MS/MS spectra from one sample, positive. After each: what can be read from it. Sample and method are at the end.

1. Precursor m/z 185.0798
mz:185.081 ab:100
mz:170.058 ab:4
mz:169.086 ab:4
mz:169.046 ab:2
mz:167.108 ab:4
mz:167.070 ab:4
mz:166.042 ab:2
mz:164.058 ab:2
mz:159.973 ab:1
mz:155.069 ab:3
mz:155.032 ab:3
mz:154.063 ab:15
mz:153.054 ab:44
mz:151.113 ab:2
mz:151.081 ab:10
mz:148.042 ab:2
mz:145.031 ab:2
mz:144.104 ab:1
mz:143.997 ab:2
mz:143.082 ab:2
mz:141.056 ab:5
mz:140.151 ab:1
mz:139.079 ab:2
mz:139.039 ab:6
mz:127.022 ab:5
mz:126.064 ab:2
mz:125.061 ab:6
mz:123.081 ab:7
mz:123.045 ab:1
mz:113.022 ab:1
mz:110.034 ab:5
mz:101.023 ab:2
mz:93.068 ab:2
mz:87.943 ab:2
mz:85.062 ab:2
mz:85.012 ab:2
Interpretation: Tentatively 3,4,5-Trimethoxyphenol, COc1cc(O)cc(OC)c1OC (C9H12O4, [M+H]+). A better scan would help confirm this. Observed at 114 s.
Possible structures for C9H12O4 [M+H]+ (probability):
3,4,5-Trimethoxyphenol, COc1cc(O)cc(OC)c1OC, p=0.50
2,3,5-trimethoxyphenol, COc1cc(O)c(OC)c(OC)c1, p=0.07
2,4,5-trimethoxyphenol, COc1cc(OC)c(OC)cc1O, p=0.06
not listed, p=0.37
Peaks:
101.023 C4H5O3+ (C5H8O lost)
123.081 C8H11O+ (CH2O3 lost)
139.039 C7H7O3+ (C2H6O lost)
153.054 C8H9O3+ (CH4O lost)
154.063 C8H10O3+•
167.070 C9H11O3+ (H2O lost)
185.081 C9H13O4+ (precursor)

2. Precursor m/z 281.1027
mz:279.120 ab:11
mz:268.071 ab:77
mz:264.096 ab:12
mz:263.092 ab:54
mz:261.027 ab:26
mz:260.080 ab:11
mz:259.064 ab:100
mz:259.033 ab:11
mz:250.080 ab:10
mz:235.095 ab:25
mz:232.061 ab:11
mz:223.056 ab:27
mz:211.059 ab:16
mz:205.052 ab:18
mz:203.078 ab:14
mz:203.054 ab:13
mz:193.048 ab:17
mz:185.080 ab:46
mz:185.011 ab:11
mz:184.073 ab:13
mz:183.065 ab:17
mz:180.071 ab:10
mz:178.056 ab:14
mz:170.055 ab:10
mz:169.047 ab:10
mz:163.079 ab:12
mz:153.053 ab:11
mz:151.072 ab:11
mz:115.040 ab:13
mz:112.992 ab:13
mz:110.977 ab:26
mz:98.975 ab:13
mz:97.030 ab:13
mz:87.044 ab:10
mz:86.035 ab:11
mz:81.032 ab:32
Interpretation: Best ion formula, uncertain: C14H17O6+. A better scan would help confirm this. Some main peaks are unassigned, so the spectrum may be mixed. Observed at 121 s.

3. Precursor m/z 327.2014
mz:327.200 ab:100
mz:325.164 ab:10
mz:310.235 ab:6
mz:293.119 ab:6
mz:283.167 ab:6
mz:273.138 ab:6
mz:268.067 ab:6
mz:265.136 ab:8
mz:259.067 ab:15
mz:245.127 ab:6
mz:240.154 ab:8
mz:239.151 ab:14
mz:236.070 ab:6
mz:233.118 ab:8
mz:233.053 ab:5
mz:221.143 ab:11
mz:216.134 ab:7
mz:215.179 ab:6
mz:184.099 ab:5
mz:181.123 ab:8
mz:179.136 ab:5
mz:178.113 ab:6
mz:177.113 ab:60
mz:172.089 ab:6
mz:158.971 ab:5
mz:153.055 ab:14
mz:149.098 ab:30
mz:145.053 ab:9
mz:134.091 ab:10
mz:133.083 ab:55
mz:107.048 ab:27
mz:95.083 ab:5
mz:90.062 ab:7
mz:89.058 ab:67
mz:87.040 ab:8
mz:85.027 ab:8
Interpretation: Ion formula C14H31O8+; adduct and structure open. Observed at 119 s.

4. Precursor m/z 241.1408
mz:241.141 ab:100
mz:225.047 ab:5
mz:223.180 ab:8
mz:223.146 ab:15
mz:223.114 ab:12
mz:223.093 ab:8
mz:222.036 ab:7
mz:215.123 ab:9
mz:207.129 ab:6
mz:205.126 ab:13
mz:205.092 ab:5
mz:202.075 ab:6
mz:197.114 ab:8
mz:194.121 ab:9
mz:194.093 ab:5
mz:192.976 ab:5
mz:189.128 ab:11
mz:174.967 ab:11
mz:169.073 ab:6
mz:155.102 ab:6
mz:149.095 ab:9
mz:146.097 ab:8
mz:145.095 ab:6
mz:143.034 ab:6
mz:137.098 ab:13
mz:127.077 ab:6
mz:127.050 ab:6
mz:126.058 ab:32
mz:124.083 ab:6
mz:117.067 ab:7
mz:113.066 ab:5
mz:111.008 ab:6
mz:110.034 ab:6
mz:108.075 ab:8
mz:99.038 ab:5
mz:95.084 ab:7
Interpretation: Best ion formula, uncertain: C11H22NaO4+. A better scan would help confirm this. Observed at 126 s.

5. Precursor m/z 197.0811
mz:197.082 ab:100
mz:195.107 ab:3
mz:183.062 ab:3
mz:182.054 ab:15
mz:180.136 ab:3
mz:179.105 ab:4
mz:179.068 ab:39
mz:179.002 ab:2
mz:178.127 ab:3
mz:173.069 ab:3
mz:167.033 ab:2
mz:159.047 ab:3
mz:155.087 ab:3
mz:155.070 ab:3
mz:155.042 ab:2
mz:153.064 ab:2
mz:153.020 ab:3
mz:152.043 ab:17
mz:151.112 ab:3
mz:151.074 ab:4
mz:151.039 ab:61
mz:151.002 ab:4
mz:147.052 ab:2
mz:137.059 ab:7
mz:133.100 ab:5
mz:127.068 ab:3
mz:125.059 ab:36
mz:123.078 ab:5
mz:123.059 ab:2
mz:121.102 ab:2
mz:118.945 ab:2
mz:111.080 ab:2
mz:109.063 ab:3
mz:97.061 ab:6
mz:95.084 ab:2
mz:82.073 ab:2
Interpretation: C10H13O4+; most likely C10H12O4 as [M+H]+. No structure assigned. Observed at 115 s.
Possible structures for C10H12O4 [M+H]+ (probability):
Xanthoxylin, COc1cc(O)c(C(C)=O)c(OC)c1, p=0.07
beta-Hydroxypropiovanillone, COc1cc(C(=O)CCO)ccc1O, p=0.04
6-(3-hydroxypropyl)-1,3-benzodioxol-4-ol, OCCCc1cc(O)c2c(c1)OCO2, p=0.03
not listed, p=0.86
Peaks:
125.059 C7H9O2+ (C3H4O2 lost)
137.059 C8H9O2+ (C2H4O2 lost)
151.039 C8H7O3+ (C2H6O lost)
155.070 C8H11O3+ (C2H2O lost)
197.082 C10H13O4+ (precursor)

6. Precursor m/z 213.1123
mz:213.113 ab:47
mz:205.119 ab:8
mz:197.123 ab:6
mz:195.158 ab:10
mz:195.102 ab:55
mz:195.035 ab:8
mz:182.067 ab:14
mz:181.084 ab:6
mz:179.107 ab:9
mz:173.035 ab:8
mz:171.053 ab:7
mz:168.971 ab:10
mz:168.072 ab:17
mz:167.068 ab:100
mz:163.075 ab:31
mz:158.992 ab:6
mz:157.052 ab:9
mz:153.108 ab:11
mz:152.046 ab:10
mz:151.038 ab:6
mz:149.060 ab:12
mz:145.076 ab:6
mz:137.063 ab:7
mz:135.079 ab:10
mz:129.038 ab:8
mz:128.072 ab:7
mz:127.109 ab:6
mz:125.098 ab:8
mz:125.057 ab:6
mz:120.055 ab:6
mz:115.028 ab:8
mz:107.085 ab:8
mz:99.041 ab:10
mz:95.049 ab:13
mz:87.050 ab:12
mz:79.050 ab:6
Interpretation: C11H17O4+; most likely C11H16O4 as [M+H]+. No structure assigned. Observed at 116 s.

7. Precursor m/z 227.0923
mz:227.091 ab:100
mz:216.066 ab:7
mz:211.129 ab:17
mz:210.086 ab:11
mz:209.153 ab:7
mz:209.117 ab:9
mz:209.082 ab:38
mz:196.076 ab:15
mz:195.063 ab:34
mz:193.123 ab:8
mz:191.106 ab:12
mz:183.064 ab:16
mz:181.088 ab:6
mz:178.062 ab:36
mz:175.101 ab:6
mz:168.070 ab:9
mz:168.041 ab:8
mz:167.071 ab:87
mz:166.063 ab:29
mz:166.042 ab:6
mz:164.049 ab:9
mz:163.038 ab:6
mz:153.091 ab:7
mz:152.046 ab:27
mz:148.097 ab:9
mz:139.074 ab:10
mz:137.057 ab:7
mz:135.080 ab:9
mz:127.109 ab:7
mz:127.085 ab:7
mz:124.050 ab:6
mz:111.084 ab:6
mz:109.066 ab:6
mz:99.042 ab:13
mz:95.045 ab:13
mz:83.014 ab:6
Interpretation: Ion formula C11H15O5+; adduct and structure open. A better scan would help confirm this. Observed at 120 s.
Peaks:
83.014 C4H3O2+ (C7H12O3 lost)
109.066 C7H9O+ (C4H6O4 lost)
135.080 C9H11O+ (C2H4O4 lost)
152.046 C8H8O3+•
153.091 C9H13O2+ (C2H2O3 lost)
166.063 C9H10O3+•
167.071 C9H11O3+ (C2H4O2 lost)
178.062 C10H10O3+•
183.064 C9H11O4+ (C2H4O lost)
227.091 C11H15O5+ (precursor)

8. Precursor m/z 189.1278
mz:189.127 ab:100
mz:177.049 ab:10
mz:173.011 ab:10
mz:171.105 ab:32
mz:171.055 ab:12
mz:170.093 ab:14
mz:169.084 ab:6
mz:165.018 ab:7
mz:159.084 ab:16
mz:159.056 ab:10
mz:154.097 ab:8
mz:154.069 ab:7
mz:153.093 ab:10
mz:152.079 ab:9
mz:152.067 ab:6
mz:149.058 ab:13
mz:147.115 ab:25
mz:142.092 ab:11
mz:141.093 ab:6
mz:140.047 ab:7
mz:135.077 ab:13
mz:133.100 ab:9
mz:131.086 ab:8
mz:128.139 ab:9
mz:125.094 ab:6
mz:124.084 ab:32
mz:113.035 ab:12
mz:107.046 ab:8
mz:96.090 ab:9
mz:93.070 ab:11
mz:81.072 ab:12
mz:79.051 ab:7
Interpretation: Ion formula C13H17O+; adduct and structure open. A better scan would help confirm this. Some main peaks are unassigned, so the spectrum may be mixed. Observed at 127 s.

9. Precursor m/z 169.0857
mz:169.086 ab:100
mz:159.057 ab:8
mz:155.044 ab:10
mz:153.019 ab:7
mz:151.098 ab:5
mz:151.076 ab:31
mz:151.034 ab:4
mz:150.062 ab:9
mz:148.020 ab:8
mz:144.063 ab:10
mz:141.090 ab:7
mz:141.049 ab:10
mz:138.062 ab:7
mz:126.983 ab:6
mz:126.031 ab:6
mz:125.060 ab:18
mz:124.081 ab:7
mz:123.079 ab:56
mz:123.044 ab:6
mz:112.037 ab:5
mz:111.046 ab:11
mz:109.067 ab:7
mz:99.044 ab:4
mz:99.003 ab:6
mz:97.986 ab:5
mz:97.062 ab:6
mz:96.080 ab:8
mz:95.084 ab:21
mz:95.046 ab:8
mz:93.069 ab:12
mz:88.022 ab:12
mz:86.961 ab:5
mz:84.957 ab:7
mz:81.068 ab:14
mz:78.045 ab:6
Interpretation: Ion formula C9H13O3+; adduct and structure open. Observed at 114 s.

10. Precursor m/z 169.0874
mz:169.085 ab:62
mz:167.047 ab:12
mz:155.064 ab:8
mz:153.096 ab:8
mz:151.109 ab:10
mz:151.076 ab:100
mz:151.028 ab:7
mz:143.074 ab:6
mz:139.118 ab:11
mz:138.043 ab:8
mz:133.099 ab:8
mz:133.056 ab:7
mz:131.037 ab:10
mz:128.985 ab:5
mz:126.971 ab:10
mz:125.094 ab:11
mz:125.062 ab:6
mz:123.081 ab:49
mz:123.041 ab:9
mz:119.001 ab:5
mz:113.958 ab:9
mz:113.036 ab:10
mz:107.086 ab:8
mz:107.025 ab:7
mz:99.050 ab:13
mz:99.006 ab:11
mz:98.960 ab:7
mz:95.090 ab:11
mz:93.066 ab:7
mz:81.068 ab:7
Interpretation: Precursor loses H2O to 151.076, CH2O2 to 123.081. By mass alone: 123.081 C8H11O+, 107.086 C8H11+. Observed at 115 s.

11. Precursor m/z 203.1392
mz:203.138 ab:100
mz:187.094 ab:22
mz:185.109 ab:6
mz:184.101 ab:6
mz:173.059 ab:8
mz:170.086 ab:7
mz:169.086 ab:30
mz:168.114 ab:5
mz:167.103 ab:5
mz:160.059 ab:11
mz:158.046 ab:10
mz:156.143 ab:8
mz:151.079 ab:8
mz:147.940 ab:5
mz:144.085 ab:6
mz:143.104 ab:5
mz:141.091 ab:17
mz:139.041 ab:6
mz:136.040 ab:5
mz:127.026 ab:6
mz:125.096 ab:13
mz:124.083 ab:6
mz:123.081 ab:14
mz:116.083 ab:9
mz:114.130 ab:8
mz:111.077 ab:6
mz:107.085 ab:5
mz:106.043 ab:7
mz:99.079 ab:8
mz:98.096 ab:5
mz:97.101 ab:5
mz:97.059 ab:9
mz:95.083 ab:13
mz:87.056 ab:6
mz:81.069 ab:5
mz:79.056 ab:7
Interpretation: Best ion formula, uncertain: C9H19N2O3+. Observed at 126 s.

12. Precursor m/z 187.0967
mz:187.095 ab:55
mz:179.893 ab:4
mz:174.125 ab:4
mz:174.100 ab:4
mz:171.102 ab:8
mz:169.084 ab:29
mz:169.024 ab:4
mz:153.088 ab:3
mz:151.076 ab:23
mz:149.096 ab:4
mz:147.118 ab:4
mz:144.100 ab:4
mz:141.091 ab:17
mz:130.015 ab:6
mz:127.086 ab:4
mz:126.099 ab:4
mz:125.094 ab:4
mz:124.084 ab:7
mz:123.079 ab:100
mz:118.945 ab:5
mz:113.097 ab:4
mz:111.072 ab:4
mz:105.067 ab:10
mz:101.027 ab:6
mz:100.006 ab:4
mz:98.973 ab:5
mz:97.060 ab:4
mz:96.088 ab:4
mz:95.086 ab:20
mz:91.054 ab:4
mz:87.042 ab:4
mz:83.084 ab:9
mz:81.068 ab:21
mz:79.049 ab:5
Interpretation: Ion formula C9H15O4+; adduct and structure open. A better scan would help confirm this. Observed at 128 s.

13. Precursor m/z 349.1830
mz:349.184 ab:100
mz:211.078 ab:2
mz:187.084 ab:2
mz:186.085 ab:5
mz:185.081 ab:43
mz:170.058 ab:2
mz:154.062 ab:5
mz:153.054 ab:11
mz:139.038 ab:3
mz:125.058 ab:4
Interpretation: Tentatively heptaethylene glycol, OCCOCCOCCOCCOCCOCCOCCO (C14H30O8, [M+Na]+). This ion alone may not settle the call. Observed at 120 s.
Peaks:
154.062 C8H10O3+•
185.081 C9H13O4+ (C5H17NaO4 lost)
349.184 C14H30NaO8+ (precursor)

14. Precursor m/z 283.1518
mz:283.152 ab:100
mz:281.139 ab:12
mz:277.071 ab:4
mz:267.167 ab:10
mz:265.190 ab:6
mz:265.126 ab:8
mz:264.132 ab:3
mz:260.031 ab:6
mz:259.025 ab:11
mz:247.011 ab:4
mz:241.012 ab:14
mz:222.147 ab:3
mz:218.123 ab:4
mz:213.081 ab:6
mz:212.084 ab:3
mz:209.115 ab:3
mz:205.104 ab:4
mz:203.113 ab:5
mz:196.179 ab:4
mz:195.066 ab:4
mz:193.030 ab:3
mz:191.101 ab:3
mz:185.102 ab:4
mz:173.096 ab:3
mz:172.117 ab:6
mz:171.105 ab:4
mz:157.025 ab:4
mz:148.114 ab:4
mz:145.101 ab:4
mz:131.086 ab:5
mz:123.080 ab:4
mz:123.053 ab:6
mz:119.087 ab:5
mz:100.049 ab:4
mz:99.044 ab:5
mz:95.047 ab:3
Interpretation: Best ion formula, uncertain: C13H24NaO5+. A better scan would help confirm this. Observed at 127 s.

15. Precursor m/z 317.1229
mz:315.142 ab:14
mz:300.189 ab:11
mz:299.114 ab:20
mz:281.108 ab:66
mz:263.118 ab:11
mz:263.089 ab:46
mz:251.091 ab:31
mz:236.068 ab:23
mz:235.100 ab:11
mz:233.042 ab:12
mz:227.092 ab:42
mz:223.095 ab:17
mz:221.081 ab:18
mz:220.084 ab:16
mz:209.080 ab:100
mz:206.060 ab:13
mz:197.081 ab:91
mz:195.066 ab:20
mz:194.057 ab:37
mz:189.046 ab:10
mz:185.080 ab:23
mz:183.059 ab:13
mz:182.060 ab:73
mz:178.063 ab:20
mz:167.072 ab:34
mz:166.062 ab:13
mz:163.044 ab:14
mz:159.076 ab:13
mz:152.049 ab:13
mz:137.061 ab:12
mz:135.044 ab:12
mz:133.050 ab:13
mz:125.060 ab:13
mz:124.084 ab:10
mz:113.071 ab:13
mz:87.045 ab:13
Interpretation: Ion formula C14H21O8+; adduct and structure open. Observed at 108 s.

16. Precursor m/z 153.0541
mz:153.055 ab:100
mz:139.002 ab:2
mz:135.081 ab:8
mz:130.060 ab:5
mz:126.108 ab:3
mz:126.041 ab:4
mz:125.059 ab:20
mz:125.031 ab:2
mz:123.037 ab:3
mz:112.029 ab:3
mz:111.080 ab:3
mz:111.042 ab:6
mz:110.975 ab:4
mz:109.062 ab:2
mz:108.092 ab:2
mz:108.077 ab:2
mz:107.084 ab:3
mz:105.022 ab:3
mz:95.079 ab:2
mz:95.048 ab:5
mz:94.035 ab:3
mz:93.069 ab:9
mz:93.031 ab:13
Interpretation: C8H9O3+; most likely C8H8O3 as [M+H]+. No structure assigned. Observed at 125 s.
